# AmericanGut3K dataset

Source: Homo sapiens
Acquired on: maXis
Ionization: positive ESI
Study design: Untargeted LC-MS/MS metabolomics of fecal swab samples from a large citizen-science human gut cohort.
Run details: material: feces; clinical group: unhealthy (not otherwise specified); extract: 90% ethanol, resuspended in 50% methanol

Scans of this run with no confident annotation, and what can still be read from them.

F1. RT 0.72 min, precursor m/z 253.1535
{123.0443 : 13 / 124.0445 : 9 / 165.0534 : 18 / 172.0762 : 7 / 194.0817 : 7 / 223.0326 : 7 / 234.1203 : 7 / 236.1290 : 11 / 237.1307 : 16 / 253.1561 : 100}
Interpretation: Small ions: 123.0443 C7H7O2+.

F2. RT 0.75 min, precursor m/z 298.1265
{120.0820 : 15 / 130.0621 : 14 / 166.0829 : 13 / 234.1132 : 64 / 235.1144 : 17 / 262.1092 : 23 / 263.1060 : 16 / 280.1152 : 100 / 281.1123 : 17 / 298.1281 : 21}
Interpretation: Ion formula C14H20NO6+; adduct and structure open. This scan alone may not settle the call.

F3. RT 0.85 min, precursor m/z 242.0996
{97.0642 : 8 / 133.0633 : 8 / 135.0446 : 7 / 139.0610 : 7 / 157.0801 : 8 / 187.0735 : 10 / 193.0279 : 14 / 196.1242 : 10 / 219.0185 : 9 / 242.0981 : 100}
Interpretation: Ion formula C9H17NNaO5+; adduct and structure open. This scan alone may not settle the call.

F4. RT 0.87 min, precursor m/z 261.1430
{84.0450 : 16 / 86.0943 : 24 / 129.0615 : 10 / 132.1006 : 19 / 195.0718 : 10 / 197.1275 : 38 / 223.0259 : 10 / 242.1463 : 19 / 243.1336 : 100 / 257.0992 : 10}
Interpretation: Likely formula C11H20N2O5 ([M+H]+, ion C11H21N2O5+). Class: Carboxylic acids and derivatives. This scan alone may not settle the call. Confidence 0.90.
Possible structures for C11H20N2O5 [M+H]+ (probability): gamma-Glutamylleucine, CC(C)CC(NC(=O)CCC(N)C(=O)O)C(=O)O 0.26 | Glu-Leu, CC(C)CC(NC(=O)C(N)CCC(=O)O)C(=O)O 0.06 | gamma-Glu-Ile, CCC(C)C(NC(=O)CCC(N)C(=O)O)C(=O)O 0.03 | something else 0.65
Annotated peaks: m/z 84.0450 C4H6NO+ | m/z 132.1006 C6H14NO2+ | m/z 197.1275 C10H17N2O2+ | m/z 243.1336 C11H19N2O4+

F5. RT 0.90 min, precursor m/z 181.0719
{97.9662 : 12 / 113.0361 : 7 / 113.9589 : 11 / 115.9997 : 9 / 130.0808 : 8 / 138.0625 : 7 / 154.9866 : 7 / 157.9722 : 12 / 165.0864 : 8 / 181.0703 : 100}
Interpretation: Ion formula C7H9N4O2+; adduct and structure open. This scan alone may not settle the call.

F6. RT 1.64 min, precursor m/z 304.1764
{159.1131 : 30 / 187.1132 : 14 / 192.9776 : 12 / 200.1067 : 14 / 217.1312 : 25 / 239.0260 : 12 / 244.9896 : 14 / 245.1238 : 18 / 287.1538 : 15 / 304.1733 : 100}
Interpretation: No confident match or formula.

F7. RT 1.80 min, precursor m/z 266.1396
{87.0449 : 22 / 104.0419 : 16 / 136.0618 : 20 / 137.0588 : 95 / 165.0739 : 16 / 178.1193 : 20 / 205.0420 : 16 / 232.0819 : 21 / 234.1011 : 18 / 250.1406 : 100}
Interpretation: Tentative composition C14H20NO4+. Some main peaks are unassigned, so the spectrum may be mixed.

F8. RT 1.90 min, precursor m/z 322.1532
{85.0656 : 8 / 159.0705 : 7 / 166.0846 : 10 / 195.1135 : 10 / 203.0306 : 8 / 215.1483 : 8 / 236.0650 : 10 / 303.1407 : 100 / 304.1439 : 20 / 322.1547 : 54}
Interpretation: Tentative composition C19H20N3O2+. This scan alone may not settle the call.

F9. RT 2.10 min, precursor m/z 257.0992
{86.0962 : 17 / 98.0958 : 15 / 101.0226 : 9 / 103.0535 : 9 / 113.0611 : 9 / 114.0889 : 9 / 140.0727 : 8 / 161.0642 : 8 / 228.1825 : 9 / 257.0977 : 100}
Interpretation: Small ions: 103.0535 C8H7+, 101.0226 C4H5O3+, 98.0958 C6H12N+, 86.0962 C5H12N+. Possible markers: 86.0962 (leucine or isoleucine immonium).

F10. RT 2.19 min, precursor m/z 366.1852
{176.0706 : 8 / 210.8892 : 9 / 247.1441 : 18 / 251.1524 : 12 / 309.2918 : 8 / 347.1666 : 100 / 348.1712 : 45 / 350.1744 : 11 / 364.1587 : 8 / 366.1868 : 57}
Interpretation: Candidate ion formulas, none certain: C18H28N3O3S+ (51% of fragment height).

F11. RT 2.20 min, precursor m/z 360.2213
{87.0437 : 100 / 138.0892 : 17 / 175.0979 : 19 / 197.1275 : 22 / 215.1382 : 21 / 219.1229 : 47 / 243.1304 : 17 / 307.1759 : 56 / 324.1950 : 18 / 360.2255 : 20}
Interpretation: Small ions: 87.0437 C4H7O2+.

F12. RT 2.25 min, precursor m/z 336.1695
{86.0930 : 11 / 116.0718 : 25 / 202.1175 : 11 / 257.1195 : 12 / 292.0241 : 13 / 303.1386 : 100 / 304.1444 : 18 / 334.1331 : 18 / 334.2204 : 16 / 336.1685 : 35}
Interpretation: Tentative composition C20H22N3O2+. This scan alone may not settle the call.

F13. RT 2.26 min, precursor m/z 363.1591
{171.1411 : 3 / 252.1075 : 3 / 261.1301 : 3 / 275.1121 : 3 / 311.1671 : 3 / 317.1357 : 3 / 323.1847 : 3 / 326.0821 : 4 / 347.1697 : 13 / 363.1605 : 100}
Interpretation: No annotation.

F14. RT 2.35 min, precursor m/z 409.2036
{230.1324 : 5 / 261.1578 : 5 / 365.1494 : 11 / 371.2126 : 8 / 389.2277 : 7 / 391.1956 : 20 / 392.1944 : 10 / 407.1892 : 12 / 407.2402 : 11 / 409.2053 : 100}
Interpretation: No annotation.

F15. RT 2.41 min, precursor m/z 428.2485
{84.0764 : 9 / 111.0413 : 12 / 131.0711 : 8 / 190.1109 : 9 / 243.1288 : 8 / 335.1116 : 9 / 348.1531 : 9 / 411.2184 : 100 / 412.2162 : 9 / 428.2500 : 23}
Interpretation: Tentative composition C19H34N5O6+. This scan alone may not settle the call.

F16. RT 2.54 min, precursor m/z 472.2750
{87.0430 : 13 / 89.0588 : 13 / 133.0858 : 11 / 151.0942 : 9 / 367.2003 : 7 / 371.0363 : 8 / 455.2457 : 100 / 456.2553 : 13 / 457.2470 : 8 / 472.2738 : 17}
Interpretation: Tentative composition C20H42NO11+. Confidence 0.85.
Annotated peaks: m/z 87.0430 C4H7O2+ | m/z 89.0588 C4H9O2+ | m/z 133.0858 C6H13O3+ | m/z 455.2457 C20H39O11+ | m/z 472.2738 C20H42NO11+ (precursor)

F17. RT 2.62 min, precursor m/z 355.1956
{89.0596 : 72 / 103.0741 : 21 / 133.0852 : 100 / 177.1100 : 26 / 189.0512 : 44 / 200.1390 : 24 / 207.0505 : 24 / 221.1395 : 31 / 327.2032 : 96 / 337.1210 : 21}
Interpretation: Tentative composition C15H31O9+. This scan alone may not settle the call.

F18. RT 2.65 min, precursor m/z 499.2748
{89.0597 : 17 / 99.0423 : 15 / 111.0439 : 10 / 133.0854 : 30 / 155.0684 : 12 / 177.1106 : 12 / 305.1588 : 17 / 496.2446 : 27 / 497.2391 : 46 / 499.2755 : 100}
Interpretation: Tentative composition C22H43O12+.

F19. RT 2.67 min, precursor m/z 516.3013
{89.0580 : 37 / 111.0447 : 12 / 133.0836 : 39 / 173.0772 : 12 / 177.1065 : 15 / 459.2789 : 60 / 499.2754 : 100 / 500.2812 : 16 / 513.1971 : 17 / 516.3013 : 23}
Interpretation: Likely formula C22H42O12 ([M+NH4]+, ion C22H46NO12+). This scan alone may not settle the call. Confidence 0.77.
Possible structures for C22H42O12 [M+NH4]+ (probability): OCCOCCOCCOCCOC1COC2C(OCCOCCOCCOCCO)COC12 0.33 | O=C(CCCCC(=O)OCCOCCOCCOCCO)OCCOCCOCCOCCO 0.05 | something else 0.62
Annotated peaks: m/z 111.0447 C6H7O2+ | m/z 459.2789 C20H43O11+ | m/z 499.2754 C22H43O12+ | m/z 516.3013 C22H46NO12+ (precursor)

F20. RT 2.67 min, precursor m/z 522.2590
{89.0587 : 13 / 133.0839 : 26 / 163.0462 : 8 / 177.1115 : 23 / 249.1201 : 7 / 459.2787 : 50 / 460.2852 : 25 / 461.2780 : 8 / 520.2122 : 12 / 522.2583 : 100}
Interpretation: Small ions: 89.0587 C4H9O2+. Possible markers: 89.0587 (polyethylene glycol unit).

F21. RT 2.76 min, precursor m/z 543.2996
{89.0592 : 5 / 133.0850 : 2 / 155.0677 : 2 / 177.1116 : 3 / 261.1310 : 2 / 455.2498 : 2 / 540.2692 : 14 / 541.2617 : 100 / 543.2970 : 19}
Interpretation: Tentative composition C24H47O13+. This scan alone may not settle the call. Some main peaks are unassigned, so the spectrum may be mixed.

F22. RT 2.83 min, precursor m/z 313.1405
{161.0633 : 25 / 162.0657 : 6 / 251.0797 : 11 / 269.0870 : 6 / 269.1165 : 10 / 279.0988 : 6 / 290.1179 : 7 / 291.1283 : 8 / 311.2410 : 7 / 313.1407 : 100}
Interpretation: Tentative composition C17H22NaO4+. This ion alone may not settle the call.

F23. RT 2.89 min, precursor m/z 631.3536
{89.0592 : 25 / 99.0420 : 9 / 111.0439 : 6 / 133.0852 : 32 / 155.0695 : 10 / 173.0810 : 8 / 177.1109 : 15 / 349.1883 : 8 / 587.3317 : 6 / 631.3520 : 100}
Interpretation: Likely formula C28H54O15 ([M+H]+, ion C28H55O15+). Confidence 0.72.
Possible structures for C28H54O15 [M+H]+ (probability): OCCOCCOCCOCCOCCOCCOC1COC2C(OCCOCCOCCOCCOCCO)COC12 (in silico) 0.05 | O=C(O)CCCCC(=O)OCCOCCOCCOCCOCCOCCOCCOCCOCCOCCOCCO 0.04 | O=C(CCCCC(=O)OCCOCCOCCOCCOCCOCCO)OCCOCCOCCOCCOCCO (in silico) 0.03 | something else 0.88
Annotated peaks: m/z 89.0592 C4H9O2+ | m/z 111.0439 C6H7O2+ | m/z 133.0852 C6H13O3+ | m/z 155.0695 C8H11O3+ | m/z 173.0810 C8H13O4+ | m/z 177.1109 C8H17O4+ | m/z 631.3520 C28H55O15+ (precursor)

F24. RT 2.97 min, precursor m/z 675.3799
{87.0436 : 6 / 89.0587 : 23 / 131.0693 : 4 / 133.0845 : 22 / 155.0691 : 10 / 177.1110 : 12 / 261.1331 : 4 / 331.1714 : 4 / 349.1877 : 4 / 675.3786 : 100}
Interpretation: Tentative composition C30H59O16+. This scan alone may not settle the call. Confidence 0.80.
Possible structures for C30H58O16 [M+H]+ (probability): COCC(OC)C(OC)C(OC1OC(COC2OC(COC)C(OC)C(OC)C2OC)C(OC)C(OC)C1OC)C(COC)OC 0.10 | COC(=O)CCOCCOCCOCCOCCOCCOCCOCCOCCOCCOCCOCCOCCC(=O)OC 0.08 | COCC(OC)C(OC)C(OC)C(COC1OC(COC)C(OC2OC(COC)C(OC)C(OC)C2OC)C(OC)C1OC)OC 0.06 | COC(=O)CCOCCOCCOCCOCCOCCOCCOCCOCCOCCOCCOCCOCCOC(C)=O 0.05 | COCC(OC)C(OC)C(OC)C(COC)OC1OC(COC)C(OC)C(OC)C1OC1OC(COC)C(OC)C(OC)C1OC 0.04 | something else 0.67
Annotated peaks: m/z 87.0436 C4H7O2+ | m/z 89.0587 C4H9O2+ | m/z 131.0693 C6H11O3+ | m/z 155.0691 C8H11O3+ | m/z 177.1110 C8H17O4+ | m/z 261.1331 C12H21O6+ | m/z 675.3786 C30H59O16+ (precursor)

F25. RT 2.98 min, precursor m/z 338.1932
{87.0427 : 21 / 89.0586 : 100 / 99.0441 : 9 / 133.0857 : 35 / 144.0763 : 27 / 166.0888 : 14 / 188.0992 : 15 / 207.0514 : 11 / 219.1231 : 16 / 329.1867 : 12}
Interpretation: Small ions: 99.0441 C5H7O2+, 89.0586 C4H9O2+. Possible markers: 89.0586 (polyethylene glycol unit).

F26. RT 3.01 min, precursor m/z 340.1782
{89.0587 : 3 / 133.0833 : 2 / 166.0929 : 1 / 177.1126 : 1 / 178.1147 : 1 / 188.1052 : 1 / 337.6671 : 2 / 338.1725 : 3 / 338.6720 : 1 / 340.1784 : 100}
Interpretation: Small ions: 89.0587 C4H9O2+. Possible markers: 89.0587 (polyethylene glycol unit).

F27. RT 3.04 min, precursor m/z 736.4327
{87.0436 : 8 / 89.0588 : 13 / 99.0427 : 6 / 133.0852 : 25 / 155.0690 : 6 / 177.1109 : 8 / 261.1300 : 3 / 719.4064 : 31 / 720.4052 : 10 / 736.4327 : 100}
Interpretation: Tentative composition C32H66NO17+. Confidence 0.56.
Annotated peaks: m/z 87.0436 C4H7O2+ | m/z 89.0588 C4H9O2+ | m/z 133.0852 C6H13O3+ | m/z 155.0690 C8H11O3+ | m/z 177.1109 C8H17O4+ | m/z 719.4064 C32H63O17+ | m/z 736.4327 C32H66NO17+ (precursor)

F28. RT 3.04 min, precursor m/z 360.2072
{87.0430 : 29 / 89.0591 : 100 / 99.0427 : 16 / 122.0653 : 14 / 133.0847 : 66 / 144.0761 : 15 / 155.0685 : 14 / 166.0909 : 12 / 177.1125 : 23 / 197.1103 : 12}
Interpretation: Small ions: 144.0761 C5H10N3O2+, 89.0591 C4H9O2+, 87.0430 C4H7O2+. Possible markers: 89.0591 (polyethylene glycol unit).

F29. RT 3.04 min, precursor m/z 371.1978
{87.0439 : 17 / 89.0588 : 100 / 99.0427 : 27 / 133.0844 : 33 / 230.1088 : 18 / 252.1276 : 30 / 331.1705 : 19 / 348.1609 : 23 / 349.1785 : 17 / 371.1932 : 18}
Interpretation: Small ions: 89.0588 C4H9O2+, 87.0439 C4H7O2+. Possible markers: 89.0588 (polyethylene glycol unit).

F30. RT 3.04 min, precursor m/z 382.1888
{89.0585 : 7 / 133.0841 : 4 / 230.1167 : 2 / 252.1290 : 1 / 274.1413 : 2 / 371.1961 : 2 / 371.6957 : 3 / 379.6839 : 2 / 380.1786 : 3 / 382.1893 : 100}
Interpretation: Small ions: 89.0585 C4H9O2+. Possible markers: 89.0585 (polyethylene glycol unit).
